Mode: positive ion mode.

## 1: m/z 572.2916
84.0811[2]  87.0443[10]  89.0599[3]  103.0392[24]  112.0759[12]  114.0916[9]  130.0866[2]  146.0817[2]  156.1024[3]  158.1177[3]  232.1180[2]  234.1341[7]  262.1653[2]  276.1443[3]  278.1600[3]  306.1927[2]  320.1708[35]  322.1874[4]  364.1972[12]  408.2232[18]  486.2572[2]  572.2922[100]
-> Small ions: 158.1177 C8H16NO2+, 156.1024 C8H14NO2+, 146.0817 C6H12NO3+, 130.0866 C6H12NO2+, 114.0916 C6H12NO+, 112.0759 C6H10NO+, 103.0392 C4H7O3+, 89.0599 C4H9O2+, 87.0443 C4H7O2+, 84.0811 C5H10N+. No formula scored well. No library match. Retention 3.6 min.

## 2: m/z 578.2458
81.0338[2]  87.0442[4] [C4H7O2+]  89.0599[12] [C4H9O2+]  95.0493[4]  99.0442[2]  111.0442[14] [C6H7O2+]  113.0598[3]  133.0861[9] [C6H13O3+]  137.0596[2]  155.0704[5] [C8H11O3+]  199.0967[9] [C10H15O4+]  243.1232[4] [C12H19O5+]  481.2625[100] [C20H42NaO11+]  561.3124[3]
-> Ion formula probably C20H45NNaO14S+. This ion alone may not settle the call. Confidence 0.89. Retention 3.7 min.

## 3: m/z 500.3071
83.0494[6] [C5H7O+]  87.0443[30] [C4H7O2+]  89.0598[56] [C4H9O2+]  99.0442[32] [C5H7O2+]  111.0442[24] [C6H7O2+]  125.0596[9] [C7H9O2+]  131.0705[8] [C6H11O3+]  133.0861[45] [C6H13O3+]  137.0599[5] [C8H9O2+]  151.0968[9] [C6H15O4+]  155.0705[25] [C8H11O3+]  173.0811[8] [C8H13O4+]  175.0970[8] [C8H15O4+]  177.1124[8] [C8H17O4+]  195.1229[9] [C8H19O5+]  199.0963[7] [C10H15O4+]  243.1228[8] [C12H19O5+]  287.1491[7]  305.1595[13]  411.2240[5] [C18H35O10+]  455.2492[100] [C20H39O11+]  500.3024[23] [C22H46NO11+ (precursor)]
-> Ion formula probably C22H46NO11+. Confidence 0.64. Retention 3.8 min.
Structure candidates for C22H42O11 [M+NH4]+, most likely first: CCOCCOCCOCCOC1COC2C(OCCOCCOCCOCCO)COC12 (in silico) 0.12 | not listed 0.88

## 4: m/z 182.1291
79.0544[1]  81.0701[10] [C6H9+]  83.0858[1]  98.0966[46] [C6H12N+]  112.1122[47] [C7H14N+]  122.0602[3] [C7H8NO+]  126.0664[1]  136.0758[6] [C8H10NO+]  138.1114[2]  139.0739[1]  140.0709[2]  140.1071[2]  153.0904[2]  154.1063[2]  154.1341[13] [C8H16N3+]  164.0705[7]  164.1071[7]  182.1293[100] [C9H16N3O+ (precursor)]
-> C9H16N3O+; most likely C9H15N3O as [M+H]+. No structure assigned. Confidence 0.86. Retention 4.0 min.
Structure candidates for C9H15N3O [M+H]+, most likely first: 2-amino-1-methyl-1,3-diazaspiro[4.5]dec-2-en-4-one, CN1C(N)=NC(=O)C12CCCCC2 0.12 | 9-methyl-2-methylimino-1,3-diazaspiro[4.4]nonan-4-one, CN=C1NC(=O)C2(CCCC2C)N1 0.08 | CN1C(=O)C2(CCCCC2)N=C1N (in silico) 0.03 | not listed 0.77

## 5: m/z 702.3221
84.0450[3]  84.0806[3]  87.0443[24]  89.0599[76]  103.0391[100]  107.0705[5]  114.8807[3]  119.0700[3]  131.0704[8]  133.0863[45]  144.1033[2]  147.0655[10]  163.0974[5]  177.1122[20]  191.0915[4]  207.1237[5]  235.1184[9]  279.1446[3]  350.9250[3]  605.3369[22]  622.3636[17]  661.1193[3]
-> Small ions: 147.0655 C6H11O4+, 133.0863 C6H13O3+, 131.0704 C6H11O3+, 107.0705 C4H11O3+, 103.0391 C4H7O3+, 89.0599 C4H9O2+, 87.0443 C4H7O2+. No formula scored well. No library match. Retention 4.3 min.

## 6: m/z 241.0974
93.0700[4] [C7H9+]  99.0442[3] [C5H7O2+]  105.0701[3]  107.0857[6]  119.0858[3]  121.1014[4]  135.0806[5]  145.1014[3]  149.0964[5]  159.1170[3]  163.0757[4] [C10H11O2+]  163.1118[5]  165.0898[3]  177.0913[8]  181.0739[7]  181.1202[5]  195.1021[5]  205.0860[3]  205.1223[4]  213.1026[6] [C13H13N2O+]  223.0866[80] [C14H11N2O+]  241.0974[100] [C14H13N2O2+ (precursor)]
-> [M+H]+ of C14H12N2O2; a weak lead is O=C(O)CCc1nccc2c1[nH]c1ccccc12 or something close to it. Confidence 0.55. Retention 4.4 min.
Structure candidates for C14H12N2O2 [M+H]+, most likely first: O=C(O)CCc1nccc2c1[nH]c1ccccc12 0.10 | not listed 0.90

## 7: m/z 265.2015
75.0444[9] [C3H7O2+]  83.0858[10] [C6H11+]  89.0599[100] [C4H9O2+]  91.0544[8] [C7H7+]  95.0857[24] [C7H11+]  113.0962[13] [C7H13O+]  117.0911[33] [C6H13O2+]  131.0705[23] [C6H11O3+]  131.1068[39] [C7H15O2+]  135.1017[9] [C6H15O3+]  141.0912[9] [C8H13O2+]  145.1016[9] [C11H13+]  173.0962[11]  189.1493[11] [C10H21O3+]  193.1436[7] [C9H21O4+]  201.1275[9]  219.1017[8]  219.1371[7]  247.0554[11]  247.0986[8]  247.1346[11]  265.2003[71] [C13H29O5+ (precursor)]
-> C13H29O5+; most likely C13H28O5 as [M+H]+. No structure assigned. Confidence 0.78. Retention 4.9 min.

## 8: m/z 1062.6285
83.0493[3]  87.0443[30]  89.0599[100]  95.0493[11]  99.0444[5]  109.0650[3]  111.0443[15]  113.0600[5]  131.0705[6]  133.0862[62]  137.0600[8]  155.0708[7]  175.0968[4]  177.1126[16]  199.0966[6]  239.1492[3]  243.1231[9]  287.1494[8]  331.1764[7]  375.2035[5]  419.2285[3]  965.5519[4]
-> Small ions: 155.0708 C8H11O3+, 137.0600 C8H9O2+, 133.0862 C6H13O3+, 131.0705 C6H11O3+, 111.0443 C6H7O2+, 99.0444 C5H7O2+, 95.0493 C6H7O+, 89.0599 C4H9O2+, 87.0443 C4H7O2+. No formula scored well. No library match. Retention 5.1 min.

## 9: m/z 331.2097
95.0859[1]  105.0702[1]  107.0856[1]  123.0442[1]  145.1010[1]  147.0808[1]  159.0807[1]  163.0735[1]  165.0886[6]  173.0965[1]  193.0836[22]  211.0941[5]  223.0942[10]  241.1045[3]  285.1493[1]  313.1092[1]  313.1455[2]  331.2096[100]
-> Ion formula C15H32NaO6+; adduct and structure open. This ion alone may not settle the call. Retention 5.5 min.

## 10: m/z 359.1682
215.1257[13] [C9H20NaO4+]  238.2169[4]  256.2274[34]  287.1468[74] [C12H24NaO6+]  359.1680[100] [C15H28NaO8+ (precursor)]
-> C15H28NaO8+; most likely C15H28O8 as [M+Na]+. No structure assigned. This ion alone may not settle the call. Confidence 0.89. Retention 5.6 min.

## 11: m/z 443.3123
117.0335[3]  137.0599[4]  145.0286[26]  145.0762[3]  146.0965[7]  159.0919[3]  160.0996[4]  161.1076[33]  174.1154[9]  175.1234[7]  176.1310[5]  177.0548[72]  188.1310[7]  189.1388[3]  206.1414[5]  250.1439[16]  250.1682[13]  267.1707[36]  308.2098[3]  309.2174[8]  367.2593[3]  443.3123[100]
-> Small ions: 161.1076 C10H13N2+, 146.0965 C10H12N+, 137.0599 C8H9O2+. No formula scored well. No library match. Retention 5.6 min.

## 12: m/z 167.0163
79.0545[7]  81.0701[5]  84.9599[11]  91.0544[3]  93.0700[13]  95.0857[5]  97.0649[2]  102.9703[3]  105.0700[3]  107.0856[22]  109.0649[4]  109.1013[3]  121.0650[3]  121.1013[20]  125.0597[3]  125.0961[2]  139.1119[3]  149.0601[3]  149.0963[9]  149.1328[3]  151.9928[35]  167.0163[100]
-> Small ions: 91.0544 C7H7+, 79.0545 C6H7+. No formula scored well. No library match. Retention 5.8 min.

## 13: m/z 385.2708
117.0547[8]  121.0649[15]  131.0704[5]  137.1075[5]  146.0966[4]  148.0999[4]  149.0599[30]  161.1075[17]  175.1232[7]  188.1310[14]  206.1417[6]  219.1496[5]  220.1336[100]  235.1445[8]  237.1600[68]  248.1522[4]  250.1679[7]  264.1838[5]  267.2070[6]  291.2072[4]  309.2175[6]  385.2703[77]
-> Small ions: 161.1075 C10H13N2+, 131.0704 C6H11O3+, 121.0649 C8H9O+, 117.0547 C5H9O3+. Tentative formulas, best first: C20H37N2O5+ 0.13. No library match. Retention 5.8 min.

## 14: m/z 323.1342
81.0701[6] [C6H9+]  83.0858[22] [C6H11+]  85.0650[9] [C5H9O+]  87.0442[20] [C4H7O2+]  89.0235[71] [C3H5O3+]  89.0599[19] [C4H9O2+]  93.0700[6] [C7H9+]  95.0856[7] [C7H11+]  103.0755[19] [C5H11O2+]  117.0911[24] [C6H13O2+]  119.0857[6] [C9H11+]  126.0915[75]  129.0548[27] [C6H9O3+]  129.0912[12] [C7H13O2+]  131.0705[100] [C6H11O3+]  166.0866[31]  198.1131[6]  259.1324[7]  287.1651[7]  291.1707[40]  305.1405[11]  305.1767[6]
-> Ion formula probably C13H23O9+. This ion alone may not settle the call. Confidence 0.81. Retention 5.8 min.

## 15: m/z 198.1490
83.0857[36] [C6H11+]  126.0914[100] [C7H12NO+]  198.1488[13] [C11H20NO2+ (precursor)]
-> Ion formula C11H20NO2+; adduct and structure open. Confidence 1.00. Retention 5.9 min.

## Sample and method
Source given for the study: environmental samples
MS platform: Q Exactive
Preparation in this study: Water and aerosol filter extracts cleaned up by PPL solid-phase extraction, analysed by non-targeted LC-MS/MS on a Q Exactive.
Material: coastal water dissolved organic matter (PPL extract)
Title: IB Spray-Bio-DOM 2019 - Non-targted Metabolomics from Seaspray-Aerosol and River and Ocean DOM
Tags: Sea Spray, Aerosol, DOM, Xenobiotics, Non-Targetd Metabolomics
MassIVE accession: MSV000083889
